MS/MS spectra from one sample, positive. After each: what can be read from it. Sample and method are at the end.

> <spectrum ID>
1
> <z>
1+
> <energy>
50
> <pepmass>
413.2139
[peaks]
83.060 | 99 <C4H7N2+>
84.081 | 301 <C5H10N+>
93.044 | 71 <C5H5N2+>
110.071 | 999 <C5H8N3+>
129.102 | 136 <C6H13N2O+>
130.087 | 17
138.066 | 16
156.077 | 19
276.157 | 45
377.194 | 16
Call: Tentatively NCCCCC(NC(=O)C(N)Cc1cnc[nH]1)C(=O)NC(CCC(=O)O)C(=O)O or a related isomer (C17H28N6O6, [M+H]+). Class: Polypeptides. (p = 0.60). Eluted at 16.6 min.
Structure candidates for C17H28N6O6 [M+H]+, most likely first: NCCCCC(NC(=O)C(N)Cc1cnc[nH]1)C(=O)NC(CCC(=O)O)C(=O)O: 60%; not listed: 40%

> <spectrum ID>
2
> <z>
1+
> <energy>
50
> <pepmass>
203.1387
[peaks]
46.642 | 349
49.734 | 375
50.344 | 403
59.210 | 360
84.081 | 413 <C5H10N+>
86.097 | 999 <C5H12N+>
112.112 | 603 <C7H14N+>
Call: The ion is C9H19N2O3+. (p = 0.99). Eluted at 16.6 min.
Structure candidates for C9H18N2O3 [M+H]+, most likely first: Leu-ala, CC(C)CC(N)C(=O)NC(C)C(=O)O: 7%; Ala-Ile, CCC(C)C(NC(=O)C(C)N)C(=O)O: 3%; not listed: 90%

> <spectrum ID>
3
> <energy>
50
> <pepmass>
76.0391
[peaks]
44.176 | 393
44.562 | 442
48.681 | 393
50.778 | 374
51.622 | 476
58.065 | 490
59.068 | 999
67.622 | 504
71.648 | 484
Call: Ion formula probably C2H6NO2+. Some main peaks are unassigned, so the spectrum may be mixed. Eluted at 16.6 min.

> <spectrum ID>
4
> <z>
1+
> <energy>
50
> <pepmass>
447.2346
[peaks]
84.081 | 452 <C5H10N+>
110.071 | 999 <C5H8N3+>
116.325 | 130
135.405 | 137
156.583 | 145
228.426 | 760
319.141 | 172 <C15H19N4O4+>
Call: Ion formula probably C21H31N6O5+. This scan alone may not settle the call. (p = 0.69). Eluted at 16.7 min.
Structure candidates for C21H30N6O5 [M+H]+, most likely first: NCCCCC(NC(=O)C(N)Cc1cnc[nH]1)C(=O)NC(Cc1ccc(O)cc1)C(=O)O: 6%; NCCCCC(N)C(=O)NC(Cc1cnc[nH]1)C(=O)NC(Cc1ccc(O)cc1)C(=O)O: 4%; not listed: 90%

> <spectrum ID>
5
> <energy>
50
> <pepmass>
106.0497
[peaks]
60.044 | 999 <C2H6NO+>
62.169 | 226
86.297 | 222
Call: Ion C3H8NO3+, likely [M+H]+ of C3H7NO3; structure open. This scan alone may not settle the call. (p = 0.83). Eluted at 16.7 min.
Structure candidates for C3H7NO3 [M+H]+, most likely first: SERINE, NC(CO)C(=O)O: 10%; 2-amino-2-hydroxypropanoic acid, CC(N)(O)C(=O)O: 3%; Hydroxyalanine, CC(NO)C(=O)O: 3%; not listed: 84%

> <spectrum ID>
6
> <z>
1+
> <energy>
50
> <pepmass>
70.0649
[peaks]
41.038 | 6 <C3H5+>
43.054 | 9 <C3H7+>
68.049 | 8
70.065 | 999 <C4H8N+ (precursor)>
Call: The ion is C4H8N+. (p = 0.99). Eluted at 16.7 min.

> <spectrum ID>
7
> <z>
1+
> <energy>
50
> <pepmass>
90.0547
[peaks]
44.049 | 999 <C2H6N+>
48.541 | 27
50.666 | 23
66.756 | 25
72.081 | 31
82.462 | 31
90.055 | 41 <C3H8NO2+ (precursor)>
Call: [M+H]+ of C3H7NO2; best candidate, uncertain: Alanine, CC(N)C(=O)O. Class: Carboxylic acids and derivatives. (p = 0.51). Eluted at 16.7 min.
Structure candidates for C3H7NO2 [M+H]+, most likely first: Alanine, CC(N)C(=O)O: 51%; Sarcosine, CNCC(=O)O: 13%; not listed: 36%

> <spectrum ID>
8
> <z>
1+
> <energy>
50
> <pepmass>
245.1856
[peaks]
69.070 | 84 <C5H9+>
70.065 | 230 <C4H8N+>
86.096 | 999 <C5H12N+>
109.916 | 39
120.081 | 58 <C8H10N+>
Call: Tentatively H-Leu-Ile-OH, CCC(C)C(NC(=O)C(N)CC(C)C)C(=O)O or a related isomer (C12H24N2O3, [M+H]+). Class: Carboxylic acids and derivatives. (p = 0.58). Eluted at 16.7 min.

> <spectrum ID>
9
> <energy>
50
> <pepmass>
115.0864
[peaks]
48.136 | 25
49.679 | 26
55.511 | 24
70.065 | 999 <C4H8N+>
115.087 | 82 <C5H11N2O+ (precursor)>
Call: Ion C5H11N2O+, likely [M+H]+ of C5H10N2O; structure open. This scan alone may not settle the call. (p = 0.71). Eluted at 16.7 min.
Structure candidates for C5H10N2O [M+H]+, most likely first: prolinamide, NC(=O)C1CCCN1: 10%; 3-aminopiperidin-2-one, NC1CCCNC1=O: 4%; not listed: 86%

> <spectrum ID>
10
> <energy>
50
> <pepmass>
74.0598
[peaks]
46.065 | 106 <C2H8N+>
49.893 | 81
56.049 | 810 <C3H6N+>
57.033 | 526 <C3H5O+>
63.319 | 77
74.060 | 999 <C3H8NO+ (precursor)>
Call: Ion C3H8NO+, likely [M+H]+ of C3H7NO; structure open. (p = 0.89). Eluted at 16.7 min.
Structure candidates for C3H7NO [M+H]+, most likely first: Aminoacetone, CC(=O)CN: 39%; Propanamide, CCC(N)=O: 9%; 2-aminoprop-2-en-1-ol, C=C(N)CO: 3%; not listed: 49%

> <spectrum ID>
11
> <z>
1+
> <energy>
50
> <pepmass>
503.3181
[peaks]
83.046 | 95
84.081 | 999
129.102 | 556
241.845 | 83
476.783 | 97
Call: Low-mass fragments fit 129.102 C6H13N2O+, 84.081 C5H10N+. Eluted at 16.7 min.

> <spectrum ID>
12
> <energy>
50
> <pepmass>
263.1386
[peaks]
70.065 | 999 <C4H8N+>
81.543 | 34
82.720 | 32
83.178 | 34
88.905 | 34
228.399 | 93
228.430 | 184
244.622 | 39
Call: Ion C14H19N2O3+, likely [M+H]+ of C14H18N2O3; structure open. This scan alone may not settle the call. (p = 0.91). Eluted at 16.7 min.
Structure candidates for C14H18N2O3 [M+H]+, most likely first: Prolylyphenylalanine, O=C(O)C(Cc1ccccc1)NC(=O)C1CCCN1: 29%; not listed: 71%

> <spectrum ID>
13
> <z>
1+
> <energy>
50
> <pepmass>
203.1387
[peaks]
72.675 | 346
82.934 | 331
86.096 | 999 <C5H12N+>
108.255 | 284
Call: Ion C9H19N2O3+, likely [M+H]+ of C9H18N2O3; structure open. Class: Carboxylic acids and derivatives. This scan alone may not settle the call. (p = 0.92). Eluted at 16.7 min.
Structure candidates for C9H18N2O3 [M+H]+, most likely first: Ala-Leu, CC(C)CC(NC(=O)C(C)N)C(=O)O: 48%; Ala-Ile, CCC(C)C(NC(=O)C(C)N)C(=O)O: 9%; not listed: 43%

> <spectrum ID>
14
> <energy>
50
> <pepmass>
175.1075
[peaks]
45.847 | 269
56.744 | 261
70.065 | 756 <C4H8N+>
84.081 | 999 <C5H10N+>
91.351 | 269
112.076 | 878 <C6H10NO+>
116.366 | 231
Call: The ion is C7H15N2O3+. Class: Carboxylic acids and derivatives. (p = 0.99). Eluted at 16.7 min.
Structure candidates for C7H14N2O3 [M+H]+, most likely first: N-epsilon-Formyl-L-lysine, NC(CCCCNC=O)C(=O)O: 20%; not listed: 80%

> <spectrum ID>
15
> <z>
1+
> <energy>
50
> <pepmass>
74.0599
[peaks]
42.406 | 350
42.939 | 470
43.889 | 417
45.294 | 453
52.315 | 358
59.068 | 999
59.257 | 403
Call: The ion is C3H8NO+. This scan alone may not settle the call. Some main peaks are unassigned, so the spectrum may be mixed. Eluted at 16.7 min.

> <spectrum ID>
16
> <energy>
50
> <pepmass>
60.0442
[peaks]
41.044 | 26
42.034 | 102 <C2H4N+>
43.018 | 411 <C2H3O+>
60.044 | 999 <C2H6NO+ (precursor)>
Call: The ion is C2H6NO+. (p = 0.99). Eluted at 16.7 min.

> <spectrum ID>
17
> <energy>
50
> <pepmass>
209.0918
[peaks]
59.482 | 163
70.065 | 999 <C4H8N+>
84.044 | 821 <C4H6NO+>
124.356 | 175
152.732 | 175
181.097 | 393 <C9H13N2O2+>
Call: The ion is C10H13N2O3+. (p = 1.00). Eluted at 16.7 min.
Structure candidates, most likely first: 1,7-diazatricyclo[7.3.0.03,7]dodecane-2,6,8-trione, O=C1C2CCC(=O)N2C(=O)C2CCCN12 as [M+H]+: 21%; Cyclo(Pro-Glu), O=C(O)CCC1NC(=O)C2CCCN2C1=O as [M+H-H2O]+: 10%; PyroGlu-Pro, O=C1CCC(C(=O)N2CCCC2C(=O)O)N1 as [M+H-H2O]+: 6%; not listed: 63%

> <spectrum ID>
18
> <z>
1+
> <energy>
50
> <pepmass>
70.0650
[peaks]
43.054 | 9 <C3H7+>
68.049 | 7
70.065 | 999 <C4H8N+ (precursor)>
Call: The ion is C4H8N+. (p = 0.99). Eluted at 16.7 min.

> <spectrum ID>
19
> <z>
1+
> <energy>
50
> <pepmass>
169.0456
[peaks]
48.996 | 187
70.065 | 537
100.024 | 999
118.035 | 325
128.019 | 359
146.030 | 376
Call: Reads as magnesium adduct ion (MgC5H9N2O3+). (p = 0.55). Eluted at 16.8 min.

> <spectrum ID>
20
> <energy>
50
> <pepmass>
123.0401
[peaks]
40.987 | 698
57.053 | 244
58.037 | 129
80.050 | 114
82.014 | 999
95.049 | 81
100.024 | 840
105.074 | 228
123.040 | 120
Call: Reads as magnesium adduct ion (MgC4H7N2O+). (p = 0.83) The spectrum may be mixed. Eluted at 16.8 min.

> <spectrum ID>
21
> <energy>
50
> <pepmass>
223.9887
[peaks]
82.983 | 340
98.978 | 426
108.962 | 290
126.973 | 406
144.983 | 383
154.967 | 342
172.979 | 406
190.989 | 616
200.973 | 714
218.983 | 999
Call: Likely inorganic or metal-containing ion. (p = 0.80). Eluted at 16.8 min.

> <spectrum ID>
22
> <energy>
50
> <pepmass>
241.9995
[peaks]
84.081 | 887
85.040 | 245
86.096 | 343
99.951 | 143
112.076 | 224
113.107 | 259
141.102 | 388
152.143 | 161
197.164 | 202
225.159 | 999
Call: No confident match or formula. Eluted at 16.8 min.

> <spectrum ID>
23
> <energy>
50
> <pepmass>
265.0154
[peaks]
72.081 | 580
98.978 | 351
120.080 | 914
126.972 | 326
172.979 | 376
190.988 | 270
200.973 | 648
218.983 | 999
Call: Likely inorganic or metal-containing ion. (p = 0.80). Eluted at 16.8 min.

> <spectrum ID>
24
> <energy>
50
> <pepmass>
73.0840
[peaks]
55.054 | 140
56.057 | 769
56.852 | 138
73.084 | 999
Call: The ion is C4H10N+. The selected precursor is its M+1 isotope peak. The spectrum may be mixed. Eluted at 16.8 min.

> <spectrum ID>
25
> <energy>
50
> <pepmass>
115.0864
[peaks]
40.352 | 27
40.533 | 29
52.165 | 26
52.369 | 24
70.065 | 999 <C4H8N+>
115.087 | 74 <C5H11N2O+ (precursor)>
Call: The ion is C5H11N2O+. Class: Carboxylic acids and derivatives. This scan alone may not settle the call. (p = 0.98). Eluted at 16.8 min.
Structure candidates, most likely first: Ornithine, NCCCC(N)C(=O)O as [M+H-H2O]+: 30%; prolinamide, NC(=O)C1CCCN1 as [M+H]+: 8%; 3-aminopiperidin-2-one, NC1CCCNC1=O as [M+H]+: 4%; not listed: 58%

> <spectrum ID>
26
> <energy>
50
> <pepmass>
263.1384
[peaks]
53.708 | 35
68.978 | 36
70.065 | 999 <C4H8N+>
86.097 | 51 <C5H12N+>
228.410 | 332
Call: Ion formula probably C14H19N2O3+. (p = 0.52). Eluted at 16.8 min.
Structure candidates for C14H18N2O3 [M+H]+, most likely first: Prolylyphenylalanine, O=C(O)C(Cc1ccccc1)NC(=O)C1CCCN1: 29%; not listed: 71%

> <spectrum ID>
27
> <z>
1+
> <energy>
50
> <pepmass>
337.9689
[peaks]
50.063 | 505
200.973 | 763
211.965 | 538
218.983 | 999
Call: Likely inorganic or metal-containing ion. (p = 0.65). Eluted at 16.8 min.

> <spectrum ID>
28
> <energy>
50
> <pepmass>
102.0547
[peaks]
48.551 | 88
51.850 | 80
56.049 | 999 <C3H6N+>
84.044 | 115 <C4H6NO+>
89.253 | 80
94.615 | 96
102.055 | 222 <C4H8NO2+ (precursor)>
Call: The ion is C4H8NO2+. May be an in-source fragment. (p = 1.00). Eluted at 16.8 min.

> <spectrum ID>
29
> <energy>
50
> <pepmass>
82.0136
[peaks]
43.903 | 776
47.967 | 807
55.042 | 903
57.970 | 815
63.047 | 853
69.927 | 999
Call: Likely inorganic or metal-containing ion. (p = 0.65). Eluted at 16.8 min.

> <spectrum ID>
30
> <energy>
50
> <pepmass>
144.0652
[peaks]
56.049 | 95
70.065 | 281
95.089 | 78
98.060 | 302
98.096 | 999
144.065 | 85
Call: Ion C6H10NO3+, likely [M+H]+ of C6H9NO3; structure open. Some main peaks are unassigned, so the spectrum may be mixed. Eluted at 16.8 min.

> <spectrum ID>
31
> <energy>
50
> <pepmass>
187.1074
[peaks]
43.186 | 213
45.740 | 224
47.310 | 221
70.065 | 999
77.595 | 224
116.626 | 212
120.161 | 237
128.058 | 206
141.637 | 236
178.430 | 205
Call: Ion C8H15N2O3+, likely [M+H]+ of C8H14N2O3; structure open. Some main peaks are unassigned, so the spectrum may be mixed. Eluted at 16.8 min.

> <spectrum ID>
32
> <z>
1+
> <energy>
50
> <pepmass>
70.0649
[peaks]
43.054 | 9 <C3H7+>
68.049 | 6
70.065 | 999 <C4H8N+ (precursor)>
Call: The ion is C4H8N+. (p = 0.99). Eluted at 16.8 min.

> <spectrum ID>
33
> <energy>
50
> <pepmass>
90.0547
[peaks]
41.251 | 30
44.049 | 999 <C2H6N+>
75.184 | 27
84.104 | 25
90.055 | 41 <C3H8NO2+ (precursor)>
Call: Ion C3H8NO2+, likely [M+H]+ of C3H7NO2; structure open. This scan alone may not settle the call. (p = 0.71). Eluted at 16.8 min.
Structure candidates for C3H7NO2 [M+H]+, most likely first: Alanine, CC(N)C(=O)O: 31%; beta-Alanine, NCCC(=O)O: 4%; Sarcosine, CNCC(=O)O: 3%; not listed: 62%

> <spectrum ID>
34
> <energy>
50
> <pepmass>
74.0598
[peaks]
45.712 | 72
46.065 | 177 <C2H8N+>
56.049 | 870 <C3H6N+>
57.033 | 471 <C3H5O+>
74.060 | 999 <C3H8NO+ (precursor)>
Call: Ion C3H8NO+, likely [M+H]+ of C3H7NO; structure open. (p = 0.89). Eluted at 16.8 min.
Structure candidates for C3H7NO [M+H]+, most likely first: Aminoacetone, CC(=O)CN: 39%; Propanamide, CCC(N)=O: 9%; 2-aminoprop-2-en-1-ol, C=C(N)CO: 3%; not listed: 49%

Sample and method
Source: Escherichia coli
Mass spectrometer: Thermo Orbitrap Exploris 240
Material: culture supernatant
Strain: clinical isolate
Time: 4 h
Treatment: untreated growth control
Title: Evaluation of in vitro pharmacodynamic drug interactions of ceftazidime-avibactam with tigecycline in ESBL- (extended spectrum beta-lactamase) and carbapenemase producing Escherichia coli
